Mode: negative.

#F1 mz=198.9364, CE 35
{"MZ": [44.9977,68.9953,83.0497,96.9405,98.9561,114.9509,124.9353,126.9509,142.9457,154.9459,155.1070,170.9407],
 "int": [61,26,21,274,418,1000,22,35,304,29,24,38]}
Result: Likely inorganic or metal-containing ion. Estimated probability 0.80. tR 450 s.

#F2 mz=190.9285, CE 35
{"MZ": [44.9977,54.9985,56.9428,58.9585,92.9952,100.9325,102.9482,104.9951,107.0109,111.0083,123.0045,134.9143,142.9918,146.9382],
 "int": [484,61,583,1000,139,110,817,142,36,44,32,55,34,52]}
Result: Likely inorganic or metal-containing ion. Estimated probability 0.80. tR 451 s.

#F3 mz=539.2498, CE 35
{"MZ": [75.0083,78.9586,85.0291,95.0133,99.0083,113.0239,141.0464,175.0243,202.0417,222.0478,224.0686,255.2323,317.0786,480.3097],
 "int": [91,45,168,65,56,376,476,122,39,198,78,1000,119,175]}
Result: Fragments: 255.2323 C16H31O2-, 175.0243 C6H7O6-, 113.0239 C5H5O3-, 95.0133 C5H3O2-, 85.0291 C4H5O2-, 75.0083 C2H3O3-. Tentatively CC12CCC(OC3OC(C(=O)O)C(O)C(O)C3O)CC1CCC1C2C(=O)CC2(C)C1CCC2(O)C(=O)CO or a related isomer (C27H40O11, [M-H]-). Estimated probability 0.52. tR 451 s.

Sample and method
Species: Homo sapiens
Acquired on: Thermo Orbitrap Fusion Lumos Tribrid
Study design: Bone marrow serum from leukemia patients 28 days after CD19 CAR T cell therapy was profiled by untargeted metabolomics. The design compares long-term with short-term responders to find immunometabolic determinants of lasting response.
Preparation in this study: Bone marrow serum, untargeted LC-MS on Orbitrap Fusion Lumos, HILIC and reversed-phase columns, positive and negative ionisation.
Treatment: CD19 CAR T cell therapy
Material: bone marrow serum
Method: reversed-phase negative
Clinical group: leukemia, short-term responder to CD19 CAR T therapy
Time: day 28 after CAR T infusion
Data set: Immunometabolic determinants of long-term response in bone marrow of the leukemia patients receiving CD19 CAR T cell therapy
